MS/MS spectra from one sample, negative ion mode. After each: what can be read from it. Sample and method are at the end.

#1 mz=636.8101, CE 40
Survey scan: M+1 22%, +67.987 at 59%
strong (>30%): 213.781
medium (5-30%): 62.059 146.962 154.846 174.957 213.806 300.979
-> Likely inorganic or metal-containing ion. Eluted at 11.8 min.

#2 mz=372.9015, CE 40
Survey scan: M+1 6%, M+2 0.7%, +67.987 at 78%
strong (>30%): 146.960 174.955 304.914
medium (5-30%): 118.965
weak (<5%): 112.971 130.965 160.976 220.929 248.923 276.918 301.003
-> Likely inorganic or metal-containing ion. Eluted at 11.8 min.

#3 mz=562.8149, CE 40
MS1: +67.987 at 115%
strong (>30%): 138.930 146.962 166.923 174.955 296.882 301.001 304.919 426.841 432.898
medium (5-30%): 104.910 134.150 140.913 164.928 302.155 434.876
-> Likely inorganic or metal-containing ion. Eluted at 11.8 min.

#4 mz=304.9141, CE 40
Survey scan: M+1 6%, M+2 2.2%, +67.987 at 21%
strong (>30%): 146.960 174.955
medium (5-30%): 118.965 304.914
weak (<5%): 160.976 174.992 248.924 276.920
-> Likely inorganic or metal-containing ion. Eluted at 11.7 min.

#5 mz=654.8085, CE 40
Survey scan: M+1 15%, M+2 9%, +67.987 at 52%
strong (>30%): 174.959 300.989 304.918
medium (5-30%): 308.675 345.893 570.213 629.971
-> Likely inorganic or metal-containing ion. Eluted at 11.8 min.

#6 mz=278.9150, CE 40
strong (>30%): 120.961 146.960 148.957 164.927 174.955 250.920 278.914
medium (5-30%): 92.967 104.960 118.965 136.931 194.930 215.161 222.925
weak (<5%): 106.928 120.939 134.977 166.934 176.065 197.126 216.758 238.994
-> Likely inorganic or metal-containing ion. The spectrum may be mixed. Eluted at 11.8 min.

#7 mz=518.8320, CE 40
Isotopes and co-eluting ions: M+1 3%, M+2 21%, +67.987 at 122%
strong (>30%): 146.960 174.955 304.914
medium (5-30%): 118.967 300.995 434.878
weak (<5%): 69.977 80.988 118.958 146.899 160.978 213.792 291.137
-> Likely inorganic or metal-containing ion. Eluted at 11.8 min.

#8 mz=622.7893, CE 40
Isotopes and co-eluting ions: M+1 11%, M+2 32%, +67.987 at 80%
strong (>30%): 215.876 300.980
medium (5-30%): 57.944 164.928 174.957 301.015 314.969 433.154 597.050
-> Likely inorganic or metal-containing ion. Eluted at 11.8 min.

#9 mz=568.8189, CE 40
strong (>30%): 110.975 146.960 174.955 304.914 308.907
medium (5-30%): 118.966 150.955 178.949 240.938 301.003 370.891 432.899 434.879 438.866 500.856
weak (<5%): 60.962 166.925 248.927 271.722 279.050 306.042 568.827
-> Likely inorganic or metal-containing ion. The spectrum may be mixed. Eluted at 11.7 min.

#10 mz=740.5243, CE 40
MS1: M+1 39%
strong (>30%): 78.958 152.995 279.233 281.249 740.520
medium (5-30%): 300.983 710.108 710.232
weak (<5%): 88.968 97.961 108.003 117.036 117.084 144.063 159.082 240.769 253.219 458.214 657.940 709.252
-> The ion is C41H75NO8P-. Eluted at 11.8 min.

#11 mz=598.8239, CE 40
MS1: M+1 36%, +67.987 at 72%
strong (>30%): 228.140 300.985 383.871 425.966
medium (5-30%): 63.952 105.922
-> Likely inorganic or metal-containing ion. Eluted at 11.8 min.

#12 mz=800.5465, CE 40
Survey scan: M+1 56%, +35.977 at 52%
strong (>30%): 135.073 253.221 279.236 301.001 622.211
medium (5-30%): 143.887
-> Ion formula probably C43H79NO10P-. Eluted at 11.8 min.

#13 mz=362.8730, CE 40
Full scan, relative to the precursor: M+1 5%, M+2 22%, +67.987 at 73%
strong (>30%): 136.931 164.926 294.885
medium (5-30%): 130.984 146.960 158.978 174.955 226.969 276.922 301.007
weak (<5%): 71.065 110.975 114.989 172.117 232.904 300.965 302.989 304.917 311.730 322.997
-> Likely inorganic or metal-containing ion. Eluted at 11.8 min.

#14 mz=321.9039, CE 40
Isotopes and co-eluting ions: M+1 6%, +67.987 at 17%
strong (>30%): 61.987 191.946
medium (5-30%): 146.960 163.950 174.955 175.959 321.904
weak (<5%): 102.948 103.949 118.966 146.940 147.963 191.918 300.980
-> Likely inorganic or metal-containing ion. Eluted at 11.8 min.

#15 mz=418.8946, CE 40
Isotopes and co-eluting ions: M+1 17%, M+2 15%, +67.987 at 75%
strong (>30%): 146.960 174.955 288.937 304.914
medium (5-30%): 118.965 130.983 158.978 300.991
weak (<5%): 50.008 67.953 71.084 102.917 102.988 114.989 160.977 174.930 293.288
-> Likely inorganic or metal-containing ion. Eluted at 11.8 min.

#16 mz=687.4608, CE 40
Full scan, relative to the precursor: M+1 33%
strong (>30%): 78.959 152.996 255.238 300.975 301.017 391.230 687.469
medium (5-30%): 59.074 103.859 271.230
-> Ion formula probably C37H68O9P-. Eluted at 11.7 min.

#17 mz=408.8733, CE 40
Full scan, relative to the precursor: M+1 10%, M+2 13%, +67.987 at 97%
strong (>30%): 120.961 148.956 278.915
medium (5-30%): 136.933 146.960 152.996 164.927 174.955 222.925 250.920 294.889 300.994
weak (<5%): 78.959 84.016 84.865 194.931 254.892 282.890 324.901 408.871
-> Likely inorganic or metal-containing ion. Eluted at 11.8 min.

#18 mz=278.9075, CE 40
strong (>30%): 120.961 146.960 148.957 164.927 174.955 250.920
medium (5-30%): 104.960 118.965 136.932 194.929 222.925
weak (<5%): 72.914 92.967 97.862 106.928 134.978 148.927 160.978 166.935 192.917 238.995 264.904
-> Likely inorganic or metal-containing ion. The spectrum may be mixed. Eluted at 11.8 min.

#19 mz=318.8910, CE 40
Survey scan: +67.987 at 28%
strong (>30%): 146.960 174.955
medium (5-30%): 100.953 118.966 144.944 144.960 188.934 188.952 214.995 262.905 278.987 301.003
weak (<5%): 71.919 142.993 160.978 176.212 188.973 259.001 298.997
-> Likely inorganic or metal-containing ion. Eluted at 11.8 min.

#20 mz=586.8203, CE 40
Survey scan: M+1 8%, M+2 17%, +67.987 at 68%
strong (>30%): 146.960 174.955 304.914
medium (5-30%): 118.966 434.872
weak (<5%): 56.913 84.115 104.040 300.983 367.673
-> Likely inorganic or metal-containing ion. Eluted at 11.8 min.

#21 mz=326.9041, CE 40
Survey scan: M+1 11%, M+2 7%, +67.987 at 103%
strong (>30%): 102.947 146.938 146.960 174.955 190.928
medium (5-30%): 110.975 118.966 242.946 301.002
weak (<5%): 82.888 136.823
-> Likely inorganic or metal-containing ion. Eluted at 11.8 min.

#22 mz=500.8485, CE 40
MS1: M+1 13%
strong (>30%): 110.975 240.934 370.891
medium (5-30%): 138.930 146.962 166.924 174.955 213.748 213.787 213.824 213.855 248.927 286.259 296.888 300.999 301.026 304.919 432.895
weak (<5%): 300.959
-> Likely inorganic or metal-containing ion. Eluted at 11.8 min.

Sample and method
Organism or sample type: Triticum aestivum
Mass spectrometer: Thermo Q Exactive HF-X Orbitrap
Sample metadata: material: grain; strain: Zhengmai 7698; extract: 80% methanol; method: negative polarity, C18; chromatography: Reversed phase; Thermo Hypersil GOLD C18 (100 x 2.1mm, 1.9um); cultivar: ZM7698
Dataset: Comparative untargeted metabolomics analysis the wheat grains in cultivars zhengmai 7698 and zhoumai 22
